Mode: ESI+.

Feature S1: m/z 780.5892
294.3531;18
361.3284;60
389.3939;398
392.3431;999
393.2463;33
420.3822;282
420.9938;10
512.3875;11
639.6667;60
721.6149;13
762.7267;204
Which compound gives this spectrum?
Ion formula probably C45H83NO7P+. RT 3713 s.
Peak assignments: 420.3822 C27H50NO2+ | 361.3284 C21H45O4+

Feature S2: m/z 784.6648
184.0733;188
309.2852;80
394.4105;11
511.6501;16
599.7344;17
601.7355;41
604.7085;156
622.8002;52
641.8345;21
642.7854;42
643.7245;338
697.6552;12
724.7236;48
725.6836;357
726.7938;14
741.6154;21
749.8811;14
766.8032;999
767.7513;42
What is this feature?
Ion formula probably C46H90NO8+. This ion alone may not settle the call. Much of the strong signal is not assigned to this ion. RT 3714 s.

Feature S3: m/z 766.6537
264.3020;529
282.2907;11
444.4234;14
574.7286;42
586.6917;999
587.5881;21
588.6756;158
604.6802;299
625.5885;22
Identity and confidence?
The ion is C46H88NO7+. A better scan would help confirm this. Much of the strong signal is not assigned to this ion. RT 3715 s.

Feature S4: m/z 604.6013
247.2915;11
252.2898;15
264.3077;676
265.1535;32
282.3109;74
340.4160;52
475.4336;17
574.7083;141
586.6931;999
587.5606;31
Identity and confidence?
The ion is C40H78NO2+. A better scan would help confirm this. Much of the strong signal is not assigned to this ion. RT 3718 s.

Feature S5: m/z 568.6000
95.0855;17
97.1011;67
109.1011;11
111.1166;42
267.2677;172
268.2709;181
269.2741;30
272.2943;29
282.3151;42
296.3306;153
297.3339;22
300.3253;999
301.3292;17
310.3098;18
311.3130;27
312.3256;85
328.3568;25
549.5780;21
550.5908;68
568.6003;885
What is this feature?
Ion formula probably C37H78NO2+. A better scan would help confirm this. RT 3719 s.
Peak assignments: 568.6003 C37H78NO2+ (precursor) | 550.5908 C37H76NO+ loss of H2O | 312.3256 C20H42NO+ | 300.3253 C19H42NO+ | 296.3306 C20H42N+ | 282.3151 C19H40N+ | 267.2677 C18H35O+ | 111.1166 C8H15+ | 97.1011 C7H13+

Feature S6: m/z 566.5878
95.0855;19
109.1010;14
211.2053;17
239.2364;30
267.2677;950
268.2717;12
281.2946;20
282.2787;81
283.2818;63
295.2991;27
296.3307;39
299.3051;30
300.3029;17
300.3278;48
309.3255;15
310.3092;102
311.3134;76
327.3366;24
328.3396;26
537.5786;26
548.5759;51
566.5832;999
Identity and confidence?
Tentative formulas, best first: C37H76NO2+ (63% of fragment height). If right, neutral C37H75NO2, [M+H]+. Assuming C37H76NO2+: peaks explained: 548.5759 C37H74NO+, 310.3092 C20H40NO+, 296.3307 C20H42N+, 282.2787 C18H36NO+, 267.2677 C18H35O+. RT 3723 s.

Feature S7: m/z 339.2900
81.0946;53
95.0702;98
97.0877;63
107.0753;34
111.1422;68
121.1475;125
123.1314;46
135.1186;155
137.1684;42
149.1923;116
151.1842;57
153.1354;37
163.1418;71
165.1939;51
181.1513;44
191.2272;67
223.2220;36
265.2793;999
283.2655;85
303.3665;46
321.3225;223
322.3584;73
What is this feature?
The ion is C21H39O3+. A better scan would help confirm this. Much of the strong signal is not assigned to this ion. RT 3726 s.

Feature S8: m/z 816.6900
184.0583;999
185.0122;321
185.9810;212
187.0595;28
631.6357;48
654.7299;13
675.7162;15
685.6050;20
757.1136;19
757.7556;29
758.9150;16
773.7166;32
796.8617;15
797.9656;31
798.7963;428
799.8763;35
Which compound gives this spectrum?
Ion formula probably C46H95N3O6P+. A better scan would help confirm this. Much of the strong signal is not assigned to this ion. RT 3730 s.

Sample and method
Organism or sample type: Homo sapiens
Instrument: LTQ Orbitrap Velos
Preparation in this study: MPLEx chloroform/methanol extraction of cells, lipid (organic) phase dried; LC-MS/MS lipidomics in positive mode on a C18 HSS T3 column, LTQ Orbitrap Velos.
Time: 12 h
Material: primary lung fibroblasts
Method: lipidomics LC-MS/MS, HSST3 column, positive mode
Treatment: icMERS-CoV infection
Data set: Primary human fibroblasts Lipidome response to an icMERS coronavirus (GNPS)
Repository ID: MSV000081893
